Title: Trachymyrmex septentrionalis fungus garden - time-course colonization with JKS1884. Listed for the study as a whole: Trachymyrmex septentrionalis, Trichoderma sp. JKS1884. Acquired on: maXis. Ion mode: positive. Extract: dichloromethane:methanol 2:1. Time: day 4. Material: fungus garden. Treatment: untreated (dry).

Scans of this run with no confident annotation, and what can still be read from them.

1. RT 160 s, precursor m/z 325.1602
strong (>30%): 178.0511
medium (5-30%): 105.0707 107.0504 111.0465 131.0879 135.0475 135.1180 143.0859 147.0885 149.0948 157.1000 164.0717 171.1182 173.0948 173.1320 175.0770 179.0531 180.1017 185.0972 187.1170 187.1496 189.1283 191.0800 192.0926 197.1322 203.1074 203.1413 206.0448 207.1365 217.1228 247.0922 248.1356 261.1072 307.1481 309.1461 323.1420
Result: Ion formula probably C15H26NaO6+. This spectrum alone may not be enough to confirm it. Much of the strong signal is not assigned to this ion.

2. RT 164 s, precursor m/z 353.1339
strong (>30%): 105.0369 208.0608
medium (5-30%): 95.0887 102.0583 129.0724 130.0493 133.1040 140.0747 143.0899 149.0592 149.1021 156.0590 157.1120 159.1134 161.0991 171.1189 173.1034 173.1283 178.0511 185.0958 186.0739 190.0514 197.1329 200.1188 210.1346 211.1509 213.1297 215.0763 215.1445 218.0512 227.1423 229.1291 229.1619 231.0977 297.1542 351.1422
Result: Low-mass fragments fit 173.1034 C6H13N4O2+, 171.1189 C13H15+.

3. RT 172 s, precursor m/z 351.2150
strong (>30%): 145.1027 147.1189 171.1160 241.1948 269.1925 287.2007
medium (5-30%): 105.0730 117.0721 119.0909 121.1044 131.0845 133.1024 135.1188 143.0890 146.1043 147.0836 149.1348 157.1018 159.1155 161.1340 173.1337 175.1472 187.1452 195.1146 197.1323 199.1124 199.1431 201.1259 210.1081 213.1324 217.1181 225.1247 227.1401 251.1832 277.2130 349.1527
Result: Mass differences fit CH2O2 + H2O to 287.2007. Low-mass fragments fit 173.1337 C13H17+, 161.1340 C12H17+, 157.1018 C12H13+, 145.1027 C11H13+, 133.1024 C10H13+.

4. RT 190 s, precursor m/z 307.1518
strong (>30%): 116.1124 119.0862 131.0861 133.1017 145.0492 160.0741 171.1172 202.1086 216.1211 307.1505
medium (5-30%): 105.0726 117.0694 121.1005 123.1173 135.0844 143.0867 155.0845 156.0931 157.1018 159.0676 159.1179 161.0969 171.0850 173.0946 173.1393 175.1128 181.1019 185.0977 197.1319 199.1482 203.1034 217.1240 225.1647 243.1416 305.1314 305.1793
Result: Mass differences fit C6H10O4 to 161.0969. Low-mass fragments fit 171.1172 C13H15+, 157.1018 C12H13+, 143.0867 C11H11+, 133.1017 C10H13+, 131.0861 C10H11+, 123.1173 C9H15+, 119.0862 C9H11+.

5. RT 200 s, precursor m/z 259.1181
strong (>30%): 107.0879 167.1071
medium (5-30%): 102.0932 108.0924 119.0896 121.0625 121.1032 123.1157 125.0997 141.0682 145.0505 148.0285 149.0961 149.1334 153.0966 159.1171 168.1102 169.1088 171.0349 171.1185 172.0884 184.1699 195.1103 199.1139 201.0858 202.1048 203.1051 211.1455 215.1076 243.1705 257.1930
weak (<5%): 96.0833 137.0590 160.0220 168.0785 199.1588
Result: Ion formula probably C13H15N4O2+. This ion alone may not settle the call. Much of the strong signal is not assigned to this ion.

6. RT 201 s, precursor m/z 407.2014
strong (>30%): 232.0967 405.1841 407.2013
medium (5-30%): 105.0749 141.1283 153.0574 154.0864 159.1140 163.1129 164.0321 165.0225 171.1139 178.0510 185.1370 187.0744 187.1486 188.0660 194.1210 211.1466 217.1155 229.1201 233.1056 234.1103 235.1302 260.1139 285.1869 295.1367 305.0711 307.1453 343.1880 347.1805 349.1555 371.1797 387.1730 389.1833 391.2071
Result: Mass differences fit CH2O2 + H2O to 343.1880. Low-mass fragments fit 163.1129 C11H15O+.

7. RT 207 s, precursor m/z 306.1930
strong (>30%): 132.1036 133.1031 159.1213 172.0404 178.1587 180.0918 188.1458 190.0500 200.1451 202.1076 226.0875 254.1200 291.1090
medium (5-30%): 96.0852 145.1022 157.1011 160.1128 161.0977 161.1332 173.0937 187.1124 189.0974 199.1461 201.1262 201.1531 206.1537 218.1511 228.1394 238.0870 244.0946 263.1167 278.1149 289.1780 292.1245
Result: Low-mass fragments fit 161.1332 C12H17+, 160.1128 C11H14N+, 132.1036 C6H14NO2+.

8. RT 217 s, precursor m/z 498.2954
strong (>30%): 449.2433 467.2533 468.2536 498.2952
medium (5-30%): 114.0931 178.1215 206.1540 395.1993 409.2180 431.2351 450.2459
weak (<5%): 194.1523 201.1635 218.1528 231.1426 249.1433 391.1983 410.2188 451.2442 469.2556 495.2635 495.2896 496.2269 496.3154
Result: Ion formula probably C28H40N3O5+.
Peak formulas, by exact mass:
  498.2952 C28H40N3O5+ (precursor)
  468.2536 C26H34N3O5+ (loss of C2H6)
  467.2533 C27H35N2O5+ (loss of CH5N)
  449.2433 C27H33N2O4+ (loss of CH7NO)
  431.2351 C27H31N2O3+ (loss of CH9NO2)
  395.1993 C23H27N2O4+
  206.1540 C13H20NO+
  201.1635 C15H21+
